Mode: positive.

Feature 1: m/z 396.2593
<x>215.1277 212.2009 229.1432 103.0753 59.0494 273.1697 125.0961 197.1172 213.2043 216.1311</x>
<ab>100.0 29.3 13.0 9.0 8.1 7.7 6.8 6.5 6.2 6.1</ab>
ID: Fragments with one fitting formula: 125.0961 C8H13O+, 103.0753 C5H11O2+, 59.0494 C3H7O+. Candidate ion formulas, none certain: C18H38NO8+, score 0.42. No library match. Retention 4.4 min.

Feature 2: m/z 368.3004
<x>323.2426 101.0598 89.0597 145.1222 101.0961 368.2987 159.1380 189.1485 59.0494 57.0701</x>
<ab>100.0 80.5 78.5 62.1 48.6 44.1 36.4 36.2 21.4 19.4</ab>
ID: C18H42NO6+; most likely C18H38O6 as [M+NH4]+. No structure assigned. Likely class: Organooxygen compounds. Confidence 0.78. Retention 4.5 min.
Fragment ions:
  57.0701 C4H9+
  59.0494 C3H7O+
  89.0597 C4H9O2+
  101.0598 C5H9O2+
  101.0961 C6H13O+
  145.1222 C8H17O2+
  159.1380 C9H19O2+
  189.1485 C10H21O3+
  323.2426 C16H35O6+ (loss of C2H7N)
  368.2987 C18H42NO6+ (precursor)

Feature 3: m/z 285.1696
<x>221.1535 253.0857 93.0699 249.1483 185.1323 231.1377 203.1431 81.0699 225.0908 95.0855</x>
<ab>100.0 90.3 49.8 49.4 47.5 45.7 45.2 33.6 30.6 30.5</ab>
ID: C15H25O5+; most likely C15H24O5 as [M+H]+. No structure assigned. Confidence 0.85. Retention 4.5 min.
Fragment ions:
  81.0699 C6H9+
  93.0699 C7H9+
  95.0855 C7H11+
  185.1323 C14H17+
  203.1431 C14H19O+ (loss of CH6O4)
  221.1535 C14H21O2+ (loss of CH2O2 + H2O)
  231.1377 C15H19O2+ (loss of 3 H2O)
  249.1483 C15H21O3+ (loss of 2 H2O)

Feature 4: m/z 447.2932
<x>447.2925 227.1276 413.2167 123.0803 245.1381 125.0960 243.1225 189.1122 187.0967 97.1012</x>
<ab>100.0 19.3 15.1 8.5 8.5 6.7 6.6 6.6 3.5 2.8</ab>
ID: Tentatively PPG (7), CC(O)COC(C)COC(C)COC(C)COC(C)COC(C)COC(C)CO or a related isomer (C21H44O8, [M+Na]+). This ion alone may not settle the call. Confidence 0.58. Retention 4.5 min.
Fragment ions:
  97.1012 C7H13+
  123.0803 C8H11O+
  125.0960 C8H13O+
  187.0967 C9H15O4+
  189.1122 C9H17O4+
  227.1276 C12H19O4+
  243.1225 C12H19O5+
  245.1381 C12H21O5+
  447.2925 C21H44NaO8+ (precursor)

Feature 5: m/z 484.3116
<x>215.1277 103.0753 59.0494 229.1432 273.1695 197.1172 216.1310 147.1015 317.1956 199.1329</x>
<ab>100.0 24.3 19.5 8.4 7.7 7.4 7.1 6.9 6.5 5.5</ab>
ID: Best ion formula, uncertain: C22H46NO10+. This spectrum alone may not be enough to confirm it. Confidence 0.65. Retention 4.5 min.
Fragment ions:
  59.0494 C3H7O+
  103.0753 C5H11O2+
  147.1015 C7H15O3+
  197.1172 C11H17O3+
  199.1329 C11H19O3+
  215.1277 C11H19O4+
  229.1432 C12H21O4+

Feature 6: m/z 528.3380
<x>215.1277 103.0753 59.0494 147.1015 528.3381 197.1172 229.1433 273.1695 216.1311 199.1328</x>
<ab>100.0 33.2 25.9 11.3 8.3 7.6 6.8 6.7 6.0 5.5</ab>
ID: Best ion formula, uncertain: C24H50NO11+. This ion alone may not settle the call. Confidence 0.89. Retention 4.6 min.
Fragment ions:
  59.0494 C3H7O+
  103.0753 C5H11O2+
  147.1015 C7H15O3+
  197.1172 C11H17O3+
  199.1328 C11H19O3+
  215.1277 C11H19O4+
  229.1433 C12H21O4+
  273.1695 C14H25O5+
  528.3381 C24H50NO11+ (precursor)

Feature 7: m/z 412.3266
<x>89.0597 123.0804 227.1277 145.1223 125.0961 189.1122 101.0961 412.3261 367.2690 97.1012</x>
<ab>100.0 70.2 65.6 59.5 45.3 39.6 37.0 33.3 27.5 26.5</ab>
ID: Losses from the precursor: C2H7N to 367.2690. Fragments with one fitting formula: 145.1223 C8H17O2+, 125.0961 C8H13O+, 123.0804 C8H11O+, 101.0961 C6H13O+, 97.1012 C7H13+, 89.0597 C4H9O2+. Formula: undetermined. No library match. Retention 4.6 min.

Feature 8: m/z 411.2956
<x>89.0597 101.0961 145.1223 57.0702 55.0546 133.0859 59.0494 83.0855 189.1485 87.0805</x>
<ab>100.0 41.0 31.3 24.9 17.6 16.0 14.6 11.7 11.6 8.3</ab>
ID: C20H43O8+; most likely C20H42O8 as [M+H]+. No structure assigned. Likely class: Organooxygen compounds. Confidence 0.88. Retention 4.6 min.
Fragment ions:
  55.0546 C4H7+
  57.0702 C4H9+
  59.0494 C3H7O+
  83.0855 C6H11+
  87.0805 C5H11O+
  89.0597 C4H9O2+
  101.0961 C6H13O+
  133.0859 C6H13O3+
  145.1223 C8H17O2+
  189.1485 C10H21O3+

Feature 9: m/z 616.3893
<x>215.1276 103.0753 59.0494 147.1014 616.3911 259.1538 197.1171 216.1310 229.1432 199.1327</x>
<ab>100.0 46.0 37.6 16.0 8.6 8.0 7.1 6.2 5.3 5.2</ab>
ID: Fragments with one fitting formula: 147.1014 C7H15O3+, 103.0753 C5H11O2+, 59.0494 C3H7O+. Formula: undetermined. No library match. Retention 4.6 min.

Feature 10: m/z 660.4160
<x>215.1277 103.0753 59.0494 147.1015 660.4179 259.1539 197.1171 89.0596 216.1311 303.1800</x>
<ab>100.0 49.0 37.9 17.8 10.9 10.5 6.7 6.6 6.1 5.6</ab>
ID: Best ion formula, uncertain: C30H62NO14+. This spectrum alone may not be enough to confirm it. Confidence 0.60. Retention 4.7 min.
Fragment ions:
  59.0494 C3H7O+
  89.0596 C4H9O2+
  103.0753 C5H11O2+
  147.1015 C7H15O3+
  197.1171 C11H17O3+
  215.1277 C11H19O4+
  259.1539 C13H23O5+
  303.1800 C15H27O6+
  660.4179 C30H62NO14+ (precursor)

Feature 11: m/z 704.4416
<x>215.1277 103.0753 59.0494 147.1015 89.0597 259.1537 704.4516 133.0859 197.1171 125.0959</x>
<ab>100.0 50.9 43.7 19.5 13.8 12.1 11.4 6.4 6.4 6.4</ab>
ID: Fragments with one fitting formula: 147.1015 C7H15O3+, 133.0859 C6H13O3+, 125.0959 C8H13O+, 103.0753 C5H11O2+, 89.0597 C4H9O2+, 59.0494 C3H7O+. Candidate ion formulas, none certain: C32H66NO15+, score 0.50. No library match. Retention 4.7 min.

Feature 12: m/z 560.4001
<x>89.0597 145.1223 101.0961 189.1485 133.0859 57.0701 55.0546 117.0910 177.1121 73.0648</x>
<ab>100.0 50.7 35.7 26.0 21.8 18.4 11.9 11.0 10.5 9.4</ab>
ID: Best ion formula, uncertain: C26H58NO11+. Confidence 0.51. Retention 4.7 min.
Fragment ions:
  55.0546 C4H7+
  57.0701 C4H9+
  73.0648 C4H9O+
  89.0597 C4H9O2+
  101.0961 C6H13O+
  117.0910 C6H13O2+
  133.0859 C6H13O3+
  145.1223 C8H17O2+
  177.1121 C8H17O4+
  189.1485 C10H21O3+

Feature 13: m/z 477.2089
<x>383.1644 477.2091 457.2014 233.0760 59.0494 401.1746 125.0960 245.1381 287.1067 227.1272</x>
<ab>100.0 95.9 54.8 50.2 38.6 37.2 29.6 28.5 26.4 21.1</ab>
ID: Fragments with one fitting formula: 125.0960 C8H13O+, 59.0494 C3H7O+. Formula: undetermined. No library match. Retention 4.8 min.

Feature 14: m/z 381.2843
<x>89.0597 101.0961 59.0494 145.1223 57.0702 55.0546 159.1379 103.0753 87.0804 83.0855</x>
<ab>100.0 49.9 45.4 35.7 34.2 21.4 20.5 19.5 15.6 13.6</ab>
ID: C19H41O7+; most likely C19H40O7 as [M+H]+. No structure assigned. Likely class: Organooxygen compounds. Confidence 0.83. Retention 4.9 min.
Fragment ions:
  55.0546 C4H7+
  57.0702 C4H9+
  59.0494 C3H7O+
  83.0855 C6H11+
  87.0804 C5H11O+
  89.0597 C4H9O2+
  101.0961 C6H13O+
  103.0753 C5H11O2+
  145.1223 C8H17O2+
  159.1379 C9H19O2+

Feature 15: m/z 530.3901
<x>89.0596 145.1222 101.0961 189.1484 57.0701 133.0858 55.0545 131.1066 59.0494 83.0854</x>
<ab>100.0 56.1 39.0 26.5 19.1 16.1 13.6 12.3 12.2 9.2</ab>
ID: C25H56NO10+; most likely C25H52O10 as [M+NH4]+. No structure assigned. Likely class: Organooxygen compounds. Confidence 0.82. Retention 5.0 min.
Fragment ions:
  55.0545 C4H7+
  57.0701 C4H9+
  59.0494 C3H7O+
  83.0854 C6H11+
  89.0596 C4H9O2+
  101.0961 C6H13O+
  131.1066 C7H15O2+
  133.0858 C6H13O3+
  145.1222 C8H17O2+
  189.1484 C10H21O3+
Possible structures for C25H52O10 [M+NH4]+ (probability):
  0.07 CCCCOCCOCCOCCOCCOCCOCCOCCOCCOCCOC(C)C
  0.03 CCCCOCCOCCOCCOCCOCCOCCOCCOCCOCCOCCC (in silico)
  0.90 other

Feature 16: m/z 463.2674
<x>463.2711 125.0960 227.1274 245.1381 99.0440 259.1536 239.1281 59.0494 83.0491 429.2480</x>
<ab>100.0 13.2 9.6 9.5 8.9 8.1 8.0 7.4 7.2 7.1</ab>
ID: Fragments with one fitting formula: 125.0960 C8H13O+, 99.0440 C5H7O2+, 83.0491 C5H7O+, 59.0494 C3H7O+. Candidate ion formulas, none certain: C26H39O7+, score 0.27. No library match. Retention 5.0 min.

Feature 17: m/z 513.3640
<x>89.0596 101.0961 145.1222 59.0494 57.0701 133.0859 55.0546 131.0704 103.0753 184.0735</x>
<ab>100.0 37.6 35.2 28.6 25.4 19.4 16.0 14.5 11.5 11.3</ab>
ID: Best ion formula, uncertain: C25H53O10+. This ion alone may not settle the call. Confidence 0.74. Retention 5.0 min.
Fragment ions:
  55.0546 C4H7+
  57.0701 C4H9+
  59.0494 C3H7O+
  89.0596 C4H9O2+
  101.0961 C6H13O+
  103.0753 C5H11O2+
  131.0704 C6H11O3+
  133.0859 C6H13O3+
  145.1222 C8H17O2+
  184.0735 C9H12O4+•

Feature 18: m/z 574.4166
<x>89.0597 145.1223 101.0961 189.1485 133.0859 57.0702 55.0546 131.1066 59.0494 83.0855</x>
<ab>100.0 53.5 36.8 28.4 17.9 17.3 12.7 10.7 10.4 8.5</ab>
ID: C27H60NO11+; most likely C27H56O11 as [M+NH4]+. No structure assigned. Likely class: Organooxygen compounds. Confidence 0.81. Retention 5.0 min.
Fragment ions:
  55.0546 C4H7+
  57.0702 C4H9+
  59.0494 C3H7O+
  83.0855 C6H11+
  89.0597 C4H9O2+
  101.0961 C6H13O+
  131.1066 C7H15O2+
  133.0859 C6H13O3+
  145.1223 C8H17O2+
  189.1485 C10H21O3+
Possible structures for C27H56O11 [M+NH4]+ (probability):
  0.21 CCCCOCCOCCOCCOCCOCCOCCOCCOCCOCCOCCOC(C)C
  0.06 CCCCOCCOCCOCCOCCOCCOCCOCCOCCOCCOCCOCCC
  0.73 other

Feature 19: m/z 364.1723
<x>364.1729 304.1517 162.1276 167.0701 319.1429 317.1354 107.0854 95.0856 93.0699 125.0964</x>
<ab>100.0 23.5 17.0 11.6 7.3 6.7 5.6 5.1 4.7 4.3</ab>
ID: Losses from the precursor: C2H4O2 to 304.1517. Fragments with one fitting formula: 162.1276 C11H16N+, 125.0964 C8H13O+, 107.0854 C8H11+, 95.0856 C7H11+, 93.0699 C7H9+. Formula: undetermined. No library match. Retention 5.1 min.

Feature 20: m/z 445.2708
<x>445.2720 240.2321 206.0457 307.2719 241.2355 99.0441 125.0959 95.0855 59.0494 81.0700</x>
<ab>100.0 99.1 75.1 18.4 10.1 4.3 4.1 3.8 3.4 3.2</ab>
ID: Tentatively CCCCCCCCCCCC(=O)NCCC[N+](C)(C)CC(O)CS(=O)(=O)[O-] or a related isomer (C20H42N2O5S, [M+Na]+). Confidence 0.51. Retention 5.1 min.
Fragment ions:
  99.0441 C5H7O2+
  125.0959 C8H13O+
  240.2321 C15H30NO+
  307.2719 C17H36N2NaO+
  445.2720 C20H42N2NaO5S+ (precursor)
Possible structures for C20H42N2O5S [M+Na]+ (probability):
  0.41 CCCCCCCCCCCC(=O)NCCC[N+](C)(C)CC(O)CS(=O)(=O)[O-]
  0.59 other

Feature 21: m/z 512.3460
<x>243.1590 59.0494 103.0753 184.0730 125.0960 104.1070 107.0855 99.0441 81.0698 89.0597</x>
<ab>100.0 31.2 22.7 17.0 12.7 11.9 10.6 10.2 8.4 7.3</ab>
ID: Fragments with one fitting formula: 125.0960 C8H13O+, 107.0855 C8H11+, 104.1070 C5H14NO+, 103.0753 C5H11O2+, 99.0441 C5H7O2+, 89.0597 C4H9O2+, 81.0698 C6H9+, 59.0494 C3H7O+. Formula: undetermined. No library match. Retention 5.2 min.

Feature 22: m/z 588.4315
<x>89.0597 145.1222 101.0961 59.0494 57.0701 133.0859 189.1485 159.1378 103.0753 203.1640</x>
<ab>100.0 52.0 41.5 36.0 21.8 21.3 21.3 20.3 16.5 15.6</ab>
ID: C28H62NO11+; most likely C28H58O11 as [M+NH4]+. No structure assigned. Likely class: Organooxygen compounds. Confidence 0.80. Retention 5.3 min.
Fragment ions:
  57.0701 C4H9+
  59.0494 C3H7O+
  89.0597 C4H9O2+
  101.0961 C6H13O+
  103.0753 C5H11O2+
  133.0859 C6H13O3+
  145.1222 C8H17O2+
  159.1378 C9H19O2+
  189.1485 C10H21O3+
  203.1640 C11H23O3+
Possible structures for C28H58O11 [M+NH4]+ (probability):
  0.22 CCCCOCCOCCOCCOCCOCCOCCOCCOCCOCCOCCOCCCC
  0.78 other

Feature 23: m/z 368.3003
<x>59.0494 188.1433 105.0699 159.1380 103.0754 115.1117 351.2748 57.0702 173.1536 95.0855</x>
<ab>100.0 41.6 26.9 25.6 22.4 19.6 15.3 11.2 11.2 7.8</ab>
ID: Losses from the precursor: NH3 to 351.2748. Fragments with one fitting formula: 159.1380 C9H19O2+, 115.1117 C7H15O+, 105.0699 C8H9+, 103.0754 C5H11O2+, 95.0855 C7H11+, 59.0494 C3H7O+, 57.0702 C4H9+. Formula: undetermined. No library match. Retention 5.4 min.

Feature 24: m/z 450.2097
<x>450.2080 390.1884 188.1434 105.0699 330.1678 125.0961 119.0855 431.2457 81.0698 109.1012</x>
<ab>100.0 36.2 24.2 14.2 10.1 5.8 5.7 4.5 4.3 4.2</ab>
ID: C21H33NNaO8+; most likely C21H33NO8 as [M+Na]+. No structure assigned. Confidence 0.76. Retention 5.4 min.
Fragment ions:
  81.0698 C6H9+
  105.0699 C8H9+
  109.1012 C8H13+
  119.0855 C9H11+
  125.0961 C8H13O+
  188.1434 C13H18N+
  330.1678 C17H25NNaO4+
  390.1884 C19H29NNaO6+ (loss of C2H4O2)
  450.2080 C21H33NNaO8+ (precursor)

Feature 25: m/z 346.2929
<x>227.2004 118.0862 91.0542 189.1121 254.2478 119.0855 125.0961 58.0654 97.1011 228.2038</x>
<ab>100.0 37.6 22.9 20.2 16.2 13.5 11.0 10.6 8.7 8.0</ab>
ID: Fragments with one fitting formula: 125.0961 C8H13O+, 119.0855 C9H11+, 118.0862 C5H12NO2+, 97.1011 C7H13+, 91.0542 C7H7+, 58.0654 C3H8N+. Formula: undetermined. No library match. Retention 5.5 min.

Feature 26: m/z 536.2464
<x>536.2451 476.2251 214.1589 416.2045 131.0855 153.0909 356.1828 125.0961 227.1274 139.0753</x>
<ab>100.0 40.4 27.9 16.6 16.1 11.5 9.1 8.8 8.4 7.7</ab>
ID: Losses from the precursor: C2H4O2 to 476.2251, C6H12O6 to 356.1828. Fragments with one fitting formula: 131.0855 C10H11+, 125.0961 C8H13O+. Candidate ion formulas, none certain: C25H39NNaO10+, score 0.30. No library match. Retention 5.6 min.

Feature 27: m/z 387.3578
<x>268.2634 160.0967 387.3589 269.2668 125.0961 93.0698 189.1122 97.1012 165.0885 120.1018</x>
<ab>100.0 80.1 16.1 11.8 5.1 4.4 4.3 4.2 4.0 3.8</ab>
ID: Tentatively CCCCCCCCCCCCCC(=O)NCCC[N+](C)(C)CC(O)CO or a related isomer (C22H47N2O3, [M]+). Likely class: Fatty Acyls. Confidence 0.67. Retention 5.6 min.
Fragment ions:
  93.0698 C7H9+
  97.1012 C7H13+
  125.0961 C8H13O+
  160.0967 C7H14NO3+
  268.2634 C17H34NO+
  387.3589 C22H47N2O3+ (precursor)
Possible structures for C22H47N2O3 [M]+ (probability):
  0.67 CCCCCCCCCCCCCC(=O)NCCC[N+](C)(C)CC(O)CO
  0.33 other

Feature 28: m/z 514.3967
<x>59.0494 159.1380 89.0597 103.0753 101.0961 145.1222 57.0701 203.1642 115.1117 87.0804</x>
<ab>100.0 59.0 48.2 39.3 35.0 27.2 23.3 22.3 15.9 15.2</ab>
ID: Best ion formula, uncertain: C25H56NO9+. Confidence 0.58. Retention 5.7 min.
Fragment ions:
  57.0701 C4H9+
  59.0494 C3H7O+
  87.0804 C5H11O+
  89.0597 C4H9O2+
  101.0961 C6H13O+
  103.0753 C5H11O2+
  115.1117 C7H15O+
  145.1222 C8H17O2+
  159.1380 C9H19O2+
  203.1642 C11H23O3+

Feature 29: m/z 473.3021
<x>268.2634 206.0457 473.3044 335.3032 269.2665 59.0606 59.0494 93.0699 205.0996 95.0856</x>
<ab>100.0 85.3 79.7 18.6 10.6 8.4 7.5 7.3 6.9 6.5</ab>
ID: C22H46N2NaO5S+; most likely C22H46N2O5S as [M+Na]+. No structure assigned. Confidence 0.72. Retention 5.7 min.
Fragment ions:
  59.0494 C3H7O+
  59.0606 C2H7N2+
  93.0699 C7H9+
  95.0856 C7H11+
  268.2634 C17H34NO+
  335.3032 C19H40N2NaO+
  473.3044 C22H46N2NaO5S+ (precursor)
Possible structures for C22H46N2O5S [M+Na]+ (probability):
  0.38 CCCCCCCCCCCCCC(=O)NCCC[N+](C)(C)CC(O)CS(=O)(=O)[O-]
  0.62 other

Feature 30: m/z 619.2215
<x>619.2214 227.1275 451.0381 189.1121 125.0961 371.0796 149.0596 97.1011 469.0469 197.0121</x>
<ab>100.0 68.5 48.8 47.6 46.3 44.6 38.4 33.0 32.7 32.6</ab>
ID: Fragments with one fitting formula: 125.0961 C8H13O+, 97.1011 C7H13+. Formula: undetermined. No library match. Retention 6.0 min.

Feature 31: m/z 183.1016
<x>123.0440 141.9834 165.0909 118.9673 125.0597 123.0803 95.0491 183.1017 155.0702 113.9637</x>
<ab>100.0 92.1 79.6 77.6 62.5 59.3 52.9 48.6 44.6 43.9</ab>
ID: C10H15O3+; most likely C10H14O3 as [M+H]+. No structure assigned. Confidence 0.71. Retention 6.4 min.
Fragment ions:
  95.0491 C6H7O+ (loss of C4H8O2)
  123.0440 C7H7O2+ (loss of C3H8O)
  123.0803 C8H11O+ (loss of C2H4O2)
  125.0597 C7H9O2+ (loss of C3H6O)
  155.0702 C8H11O3+ (loss of C2H4)
  165.0909 C10H13O2+ (loss of H2O)
  183.1017 C10H15O3+ (precursor)

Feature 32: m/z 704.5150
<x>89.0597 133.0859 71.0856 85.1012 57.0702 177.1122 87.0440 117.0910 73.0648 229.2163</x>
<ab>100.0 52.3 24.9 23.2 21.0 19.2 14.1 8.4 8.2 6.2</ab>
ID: Tentatively CCCCCCCCCCOCCOCCOCCOCCOCCOCCOCCOCCOCCOCCOCCOCCO or a related isomer (C34H70O13, [M+NH4]+). Likely class: Organooxygen compounds. Confidence 0.52. Retention 6.5 min.
Fragment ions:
  57.0702 C4H9+
  71.0856 C5H11+
  73.0648 C4H9O+
  85.1012 C6H13+
  87.0440 C4H7O2+
  89.0597 C4H9O2+
  117.0910 C6H13O2+
  133.0859 C6H13O3+
  177.1122 C8H17O4+
  229.2163 C14H29O2+
Possible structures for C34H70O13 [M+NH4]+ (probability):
  0.52 CCCCCCCCCCOCCOCCOCCOCCOCCOCCOCCOCCOCCOCCOCCOCCO
  0.48 other

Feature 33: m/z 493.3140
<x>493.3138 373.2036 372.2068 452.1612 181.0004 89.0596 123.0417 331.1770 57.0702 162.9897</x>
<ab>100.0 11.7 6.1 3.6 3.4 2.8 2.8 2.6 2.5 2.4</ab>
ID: Ion formula C26H46NaO7+; adduct and structure open. This ion alone may not settle the call. Retention 6.7 min.

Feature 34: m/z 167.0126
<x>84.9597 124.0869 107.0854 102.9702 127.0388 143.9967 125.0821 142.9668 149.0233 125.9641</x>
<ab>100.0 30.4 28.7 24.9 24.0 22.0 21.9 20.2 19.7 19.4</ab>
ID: Probably not a sample metabolite as such: calcium adduct ion, CaC5H7N2O2+. A better scan would help confirm this. Confidence 0.87. Retention 7.0 min.

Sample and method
Source given for the study: built environment
Instrument: Q Exactive
Setting: office building
Material: cloth surface swab
Method: C18 positive ESI Q Exactive Plus
Extract: 50% ethanol
Surface location: couch_Rarmrest
Dataset: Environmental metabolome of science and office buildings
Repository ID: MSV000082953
